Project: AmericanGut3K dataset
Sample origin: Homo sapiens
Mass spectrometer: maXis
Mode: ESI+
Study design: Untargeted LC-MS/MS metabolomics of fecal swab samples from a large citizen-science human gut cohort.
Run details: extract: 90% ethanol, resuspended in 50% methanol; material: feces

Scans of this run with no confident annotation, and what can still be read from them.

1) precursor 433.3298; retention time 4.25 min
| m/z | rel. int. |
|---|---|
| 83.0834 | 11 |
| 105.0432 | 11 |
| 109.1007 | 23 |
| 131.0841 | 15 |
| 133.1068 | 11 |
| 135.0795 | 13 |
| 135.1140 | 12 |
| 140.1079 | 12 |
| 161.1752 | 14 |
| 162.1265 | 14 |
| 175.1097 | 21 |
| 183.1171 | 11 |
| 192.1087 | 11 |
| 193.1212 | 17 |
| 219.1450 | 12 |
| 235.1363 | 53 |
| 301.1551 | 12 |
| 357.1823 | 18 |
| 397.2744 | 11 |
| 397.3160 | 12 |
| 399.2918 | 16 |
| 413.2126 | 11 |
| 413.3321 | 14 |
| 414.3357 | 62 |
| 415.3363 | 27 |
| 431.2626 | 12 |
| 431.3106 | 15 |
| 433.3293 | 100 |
Best ion formula, uncertain: C27H45O4+. This scan alone may not settle the call. Some main peaks are unassigned, so the spectrum may be mixed.

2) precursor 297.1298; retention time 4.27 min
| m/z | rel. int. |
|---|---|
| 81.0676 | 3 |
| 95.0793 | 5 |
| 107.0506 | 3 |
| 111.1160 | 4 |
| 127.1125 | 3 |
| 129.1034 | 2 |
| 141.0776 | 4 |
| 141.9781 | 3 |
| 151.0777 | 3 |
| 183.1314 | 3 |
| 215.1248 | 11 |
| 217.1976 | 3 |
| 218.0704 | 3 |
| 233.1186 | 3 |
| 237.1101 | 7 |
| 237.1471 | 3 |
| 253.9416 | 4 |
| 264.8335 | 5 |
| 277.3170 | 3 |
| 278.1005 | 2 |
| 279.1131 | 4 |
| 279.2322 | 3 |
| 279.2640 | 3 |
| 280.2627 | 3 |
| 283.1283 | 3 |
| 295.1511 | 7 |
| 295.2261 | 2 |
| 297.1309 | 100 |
By mass alone: 127.1125 C8H15O+, 111.1160 C8H15+.

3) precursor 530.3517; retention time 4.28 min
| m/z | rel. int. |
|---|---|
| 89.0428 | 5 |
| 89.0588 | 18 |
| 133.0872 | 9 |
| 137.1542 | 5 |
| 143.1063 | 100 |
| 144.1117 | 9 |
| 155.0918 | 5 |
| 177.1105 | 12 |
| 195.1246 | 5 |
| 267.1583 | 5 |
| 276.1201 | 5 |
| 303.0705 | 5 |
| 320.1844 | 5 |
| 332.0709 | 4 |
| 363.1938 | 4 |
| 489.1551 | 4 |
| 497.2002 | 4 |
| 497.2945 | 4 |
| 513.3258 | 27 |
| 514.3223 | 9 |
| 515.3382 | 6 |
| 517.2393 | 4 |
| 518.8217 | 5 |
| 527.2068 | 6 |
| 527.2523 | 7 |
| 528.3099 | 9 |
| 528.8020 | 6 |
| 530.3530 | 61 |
Likely formula C24H48O11 ([M+NH4]+, ion C24H52NO11+). Class: Fatty Acyls. This scan alone may not settle the call. (p = 0.91).
Peak assignments: m/z 530.3530 precursor; m/z 514.3223 C23H48NO11+ (CH4 lost); m/z 513.3258 C24H49O11+ (NH3 lost); m/z 267.1583 C15H23O4+; m/z 143.1063 C8H15O2+; m/z 89.0588 C4H9O2+
Structure candidates for C24H48O11 [M+NH4]+, most likely first: CCCCCC(=O)OCCOCCOCCOCCOCCOCCOCCOCCOCCO 0.39; CCC(C)CC(=O)OCCOCCOCCOCCOCCOCCOCCOCCOCCO (in silico) 0.06; not listed 0.55

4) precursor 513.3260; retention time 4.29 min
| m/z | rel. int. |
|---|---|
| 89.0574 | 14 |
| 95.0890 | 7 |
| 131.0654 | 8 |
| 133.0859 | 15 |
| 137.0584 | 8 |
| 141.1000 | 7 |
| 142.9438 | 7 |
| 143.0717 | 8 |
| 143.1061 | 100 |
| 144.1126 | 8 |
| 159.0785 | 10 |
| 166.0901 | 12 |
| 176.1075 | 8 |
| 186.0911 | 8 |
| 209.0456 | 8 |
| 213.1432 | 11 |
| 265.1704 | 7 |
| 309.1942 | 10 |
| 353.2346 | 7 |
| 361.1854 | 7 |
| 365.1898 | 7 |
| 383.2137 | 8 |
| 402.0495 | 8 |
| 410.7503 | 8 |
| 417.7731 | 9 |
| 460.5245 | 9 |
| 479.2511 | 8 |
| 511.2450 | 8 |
Best ion formula, uncertain: C24H49O11+. This scan alone may not settle the call. (p = 0.82).
Peak assignments: m/z 143.1061 C8H15O2+; m/z 137.0584 C8H9O2+; m/z 133.0859 C6H13O3+

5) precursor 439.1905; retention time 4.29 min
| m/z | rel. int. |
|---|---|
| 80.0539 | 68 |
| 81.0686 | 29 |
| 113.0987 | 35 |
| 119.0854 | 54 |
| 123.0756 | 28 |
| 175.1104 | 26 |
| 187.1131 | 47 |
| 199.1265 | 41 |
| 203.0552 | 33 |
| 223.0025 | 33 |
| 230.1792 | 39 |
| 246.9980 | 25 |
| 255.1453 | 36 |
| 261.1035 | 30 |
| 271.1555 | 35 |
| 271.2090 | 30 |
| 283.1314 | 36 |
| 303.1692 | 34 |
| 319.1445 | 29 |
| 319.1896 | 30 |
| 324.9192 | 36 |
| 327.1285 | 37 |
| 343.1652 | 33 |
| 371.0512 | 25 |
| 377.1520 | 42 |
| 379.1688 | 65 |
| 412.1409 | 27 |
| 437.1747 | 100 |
Precursor loses C2H4O2 to 379.1688. By mass alone: 119.0854 C9H11+.

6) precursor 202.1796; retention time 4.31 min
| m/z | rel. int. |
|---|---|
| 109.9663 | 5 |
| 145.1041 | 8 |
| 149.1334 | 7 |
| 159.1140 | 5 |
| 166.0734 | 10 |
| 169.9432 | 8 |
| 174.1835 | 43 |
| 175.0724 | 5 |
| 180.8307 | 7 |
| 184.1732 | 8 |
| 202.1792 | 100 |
Composition C11H24NO2+; not identified further. This scan alone may not settle the call.

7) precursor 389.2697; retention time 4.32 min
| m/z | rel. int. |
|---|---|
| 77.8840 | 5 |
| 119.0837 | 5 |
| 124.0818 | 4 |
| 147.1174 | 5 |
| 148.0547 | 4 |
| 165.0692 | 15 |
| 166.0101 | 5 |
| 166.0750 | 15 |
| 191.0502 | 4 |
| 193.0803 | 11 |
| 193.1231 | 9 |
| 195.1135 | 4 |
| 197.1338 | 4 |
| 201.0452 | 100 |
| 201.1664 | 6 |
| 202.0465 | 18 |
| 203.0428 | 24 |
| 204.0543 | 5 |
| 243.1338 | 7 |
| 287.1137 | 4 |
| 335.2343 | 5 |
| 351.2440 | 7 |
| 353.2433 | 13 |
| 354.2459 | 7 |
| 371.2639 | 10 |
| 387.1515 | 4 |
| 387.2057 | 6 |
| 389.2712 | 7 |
Composition C24H37O4+; not identified further. This scan alone may not settle the call. Some main peaks are unassigned, so the spectrum may be mixed.

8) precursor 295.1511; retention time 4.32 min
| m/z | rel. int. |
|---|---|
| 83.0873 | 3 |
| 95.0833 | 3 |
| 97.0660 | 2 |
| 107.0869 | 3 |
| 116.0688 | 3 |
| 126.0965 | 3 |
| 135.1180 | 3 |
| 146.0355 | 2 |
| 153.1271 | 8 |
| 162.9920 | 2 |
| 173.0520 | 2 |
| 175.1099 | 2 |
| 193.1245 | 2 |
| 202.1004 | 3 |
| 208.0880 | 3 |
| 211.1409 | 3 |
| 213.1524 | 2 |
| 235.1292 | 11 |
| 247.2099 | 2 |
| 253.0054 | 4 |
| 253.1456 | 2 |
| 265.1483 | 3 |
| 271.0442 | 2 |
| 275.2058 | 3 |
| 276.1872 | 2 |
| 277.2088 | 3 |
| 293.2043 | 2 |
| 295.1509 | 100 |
Best ion formula, uncertain: C14H24NaO5+.

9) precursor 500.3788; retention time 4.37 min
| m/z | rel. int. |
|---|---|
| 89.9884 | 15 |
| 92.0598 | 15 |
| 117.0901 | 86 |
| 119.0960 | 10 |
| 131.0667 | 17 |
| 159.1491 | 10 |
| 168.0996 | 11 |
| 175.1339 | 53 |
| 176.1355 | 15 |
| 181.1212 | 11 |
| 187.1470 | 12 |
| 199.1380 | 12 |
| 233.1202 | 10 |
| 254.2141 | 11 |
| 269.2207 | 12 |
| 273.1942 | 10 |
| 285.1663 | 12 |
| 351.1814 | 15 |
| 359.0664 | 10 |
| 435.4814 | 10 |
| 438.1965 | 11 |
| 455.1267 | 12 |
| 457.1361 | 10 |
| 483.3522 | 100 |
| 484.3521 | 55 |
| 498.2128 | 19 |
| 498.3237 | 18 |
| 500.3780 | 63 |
[M+NH4]+ of C24H50O9; best candidate, uncertain: PPG (8), CC(O)COC(C)COC(C)COC(C)COC(C)COC(C)COC(C)COC(C)CO.

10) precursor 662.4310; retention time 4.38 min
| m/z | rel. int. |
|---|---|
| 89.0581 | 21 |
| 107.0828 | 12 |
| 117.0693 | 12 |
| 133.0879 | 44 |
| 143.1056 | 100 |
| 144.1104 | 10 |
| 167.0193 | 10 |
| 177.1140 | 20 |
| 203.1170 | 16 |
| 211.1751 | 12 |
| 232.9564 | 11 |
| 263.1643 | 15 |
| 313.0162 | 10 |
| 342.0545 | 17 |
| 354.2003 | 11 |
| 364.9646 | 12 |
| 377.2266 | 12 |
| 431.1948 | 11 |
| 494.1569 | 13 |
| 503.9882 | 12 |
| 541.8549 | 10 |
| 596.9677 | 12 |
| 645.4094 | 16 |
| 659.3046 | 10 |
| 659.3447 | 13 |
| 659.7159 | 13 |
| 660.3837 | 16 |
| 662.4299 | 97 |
Composition C30H64NO14+; not identified further. This scan alone may not settle the call.

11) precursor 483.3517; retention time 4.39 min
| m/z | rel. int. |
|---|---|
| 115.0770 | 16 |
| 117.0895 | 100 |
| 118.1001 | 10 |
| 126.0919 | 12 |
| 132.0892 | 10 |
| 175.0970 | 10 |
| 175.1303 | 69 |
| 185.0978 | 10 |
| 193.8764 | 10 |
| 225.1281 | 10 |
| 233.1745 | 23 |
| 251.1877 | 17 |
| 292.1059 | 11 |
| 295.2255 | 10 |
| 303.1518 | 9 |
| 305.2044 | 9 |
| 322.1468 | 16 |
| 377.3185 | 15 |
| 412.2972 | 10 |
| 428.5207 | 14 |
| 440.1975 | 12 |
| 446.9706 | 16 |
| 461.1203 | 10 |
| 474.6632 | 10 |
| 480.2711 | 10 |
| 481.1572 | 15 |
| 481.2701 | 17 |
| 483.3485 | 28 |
Composition C24H51O9+; not identified further. Some main peaks are unassigned, so the spectrum may be mixed.

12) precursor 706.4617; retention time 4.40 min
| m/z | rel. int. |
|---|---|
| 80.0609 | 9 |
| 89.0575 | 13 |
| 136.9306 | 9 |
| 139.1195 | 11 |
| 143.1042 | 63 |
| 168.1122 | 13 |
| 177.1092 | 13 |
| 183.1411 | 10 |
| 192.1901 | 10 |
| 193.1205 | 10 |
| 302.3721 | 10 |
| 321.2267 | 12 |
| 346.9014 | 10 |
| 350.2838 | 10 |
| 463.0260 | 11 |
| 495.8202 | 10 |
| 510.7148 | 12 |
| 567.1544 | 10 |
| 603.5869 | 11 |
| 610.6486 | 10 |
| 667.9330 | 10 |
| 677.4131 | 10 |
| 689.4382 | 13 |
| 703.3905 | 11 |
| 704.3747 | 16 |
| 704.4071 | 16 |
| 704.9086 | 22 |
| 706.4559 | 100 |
Best ion formula, uncertain: C32H68NO15+. This scan alone may not settle the call. Some main peaks are unassigned, so the spectrum may be mixed.

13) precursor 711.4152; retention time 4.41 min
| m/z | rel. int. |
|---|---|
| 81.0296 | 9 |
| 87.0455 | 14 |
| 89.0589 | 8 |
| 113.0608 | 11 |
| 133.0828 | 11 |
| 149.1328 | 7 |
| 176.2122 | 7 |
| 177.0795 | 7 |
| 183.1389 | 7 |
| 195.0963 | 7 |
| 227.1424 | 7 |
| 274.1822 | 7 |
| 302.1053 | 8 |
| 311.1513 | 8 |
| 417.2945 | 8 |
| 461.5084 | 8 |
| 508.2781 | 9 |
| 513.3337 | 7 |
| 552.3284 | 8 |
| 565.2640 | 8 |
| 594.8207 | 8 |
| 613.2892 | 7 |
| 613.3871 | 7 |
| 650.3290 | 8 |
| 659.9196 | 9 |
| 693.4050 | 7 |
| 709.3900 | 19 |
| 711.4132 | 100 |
Best ion formula, uncertain: C32H64NaO15+. This ion alone may not settle the call.

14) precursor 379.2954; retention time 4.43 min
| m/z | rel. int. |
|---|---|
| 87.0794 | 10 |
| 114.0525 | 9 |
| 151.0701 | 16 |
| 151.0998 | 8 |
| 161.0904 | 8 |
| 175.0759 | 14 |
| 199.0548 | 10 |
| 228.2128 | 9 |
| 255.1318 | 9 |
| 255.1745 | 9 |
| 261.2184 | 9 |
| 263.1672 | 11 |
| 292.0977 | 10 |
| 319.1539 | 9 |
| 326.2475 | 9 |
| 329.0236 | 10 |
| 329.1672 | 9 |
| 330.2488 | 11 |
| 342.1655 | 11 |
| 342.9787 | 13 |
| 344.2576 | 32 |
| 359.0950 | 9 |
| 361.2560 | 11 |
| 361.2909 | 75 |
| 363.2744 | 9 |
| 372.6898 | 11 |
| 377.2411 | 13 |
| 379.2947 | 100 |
Best ion formula, uncertain: C22H39N2O3+. This scan alone may not settle the call.

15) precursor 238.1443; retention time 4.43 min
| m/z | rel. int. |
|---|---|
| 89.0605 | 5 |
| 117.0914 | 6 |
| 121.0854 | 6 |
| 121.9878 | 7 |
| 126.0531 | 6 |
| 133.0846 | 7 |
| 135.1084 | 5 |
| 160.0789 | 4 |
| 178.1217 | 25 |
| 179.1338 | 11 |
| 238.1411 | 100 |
Precursor loses C2H4O2 to 178.1217. By mass alone: 117.0914 C6H13O2+, 89.0605 C4H9O2+.

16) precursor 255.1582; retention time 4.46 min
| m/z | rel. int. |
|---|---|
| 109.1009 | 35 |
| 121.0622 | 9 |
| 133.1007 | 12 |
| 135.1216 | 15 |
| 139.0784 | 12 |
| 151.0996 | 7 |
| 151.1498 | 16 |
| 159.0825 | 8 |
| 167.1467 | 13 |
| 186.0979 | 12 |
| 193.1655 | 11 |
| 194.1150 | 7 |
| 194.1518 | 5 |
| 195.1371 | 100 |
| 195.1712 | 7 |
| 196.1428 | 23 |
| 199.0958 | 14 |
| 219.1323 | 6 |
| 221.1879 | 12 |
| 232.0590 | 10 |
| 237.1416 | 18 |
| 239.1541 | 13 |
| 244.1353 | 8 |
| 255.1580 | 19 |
Composition C12H24NaO4+; not identified further. This scan alone may not settle the call.

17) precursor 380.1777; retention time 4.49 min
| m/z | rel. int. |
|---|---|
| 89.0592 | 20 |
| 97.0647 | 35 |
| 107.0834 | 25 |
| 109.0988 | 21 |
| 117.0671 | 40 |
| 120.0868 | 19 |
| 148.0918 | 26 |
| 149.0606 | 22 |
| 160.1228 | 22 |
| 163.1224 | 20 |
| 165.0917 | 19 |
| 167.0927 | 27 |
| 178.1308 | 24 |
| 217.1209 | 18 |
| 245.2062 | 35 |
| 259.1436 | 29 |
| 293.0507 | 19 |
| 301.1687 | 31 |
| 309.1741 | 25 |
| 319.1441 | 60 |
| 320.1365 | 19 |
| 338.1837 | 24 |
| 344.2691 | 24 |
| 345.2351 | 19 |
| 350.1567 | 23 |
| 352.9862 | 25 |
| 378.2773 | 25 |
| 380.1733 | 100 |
By mass alone: 165.0917 C10H13O2+, 163.1224 C10H15N2+, 89.0592 C4H9O2+.

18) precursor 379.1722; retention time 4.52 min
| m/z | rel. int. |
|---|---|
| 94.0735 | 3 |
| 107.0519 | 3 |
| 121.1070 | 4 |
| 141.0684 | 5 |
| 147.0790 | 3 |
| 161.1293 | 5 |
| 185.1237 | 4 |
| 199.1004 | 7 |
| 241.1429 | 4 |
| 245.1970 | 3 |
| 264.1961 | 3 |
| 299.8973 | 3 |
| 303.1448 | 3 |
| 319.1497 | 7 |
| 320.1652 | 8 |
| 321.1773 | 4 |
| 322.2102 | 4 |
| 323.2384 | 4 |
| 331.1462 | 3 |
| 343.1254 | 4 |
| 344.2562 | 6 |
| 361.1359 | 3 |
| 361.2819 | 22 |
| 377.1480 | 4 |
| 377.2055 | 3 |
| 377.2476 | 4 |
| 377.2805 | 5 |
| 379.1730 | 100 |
Best ion formula, uncertain: C20H27O7+. This scan alone may not settle the call.

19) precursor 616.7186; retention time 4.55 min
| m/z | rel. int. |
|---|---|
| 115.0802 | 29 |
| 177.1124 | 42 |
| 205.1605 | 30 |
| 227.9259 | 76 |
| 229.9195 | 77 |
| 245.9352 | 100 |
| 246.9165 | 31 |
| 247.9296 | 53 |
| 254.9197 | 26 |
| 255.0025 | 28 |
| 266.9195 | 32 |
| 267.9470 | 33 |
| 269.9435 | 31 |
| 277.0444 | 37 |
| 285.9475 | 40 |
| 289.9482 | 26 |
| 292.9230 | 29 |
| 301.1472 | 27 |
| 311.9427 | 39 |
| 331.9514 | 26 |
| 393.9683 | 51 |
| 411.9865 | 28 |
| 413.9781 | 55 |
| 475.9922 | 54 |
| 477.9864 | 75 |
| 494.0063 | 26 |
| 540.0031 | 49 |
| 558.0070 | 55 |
Reads as inorganic or metal-containing ion. This scan alone may not settle the call. (p = 0.78)
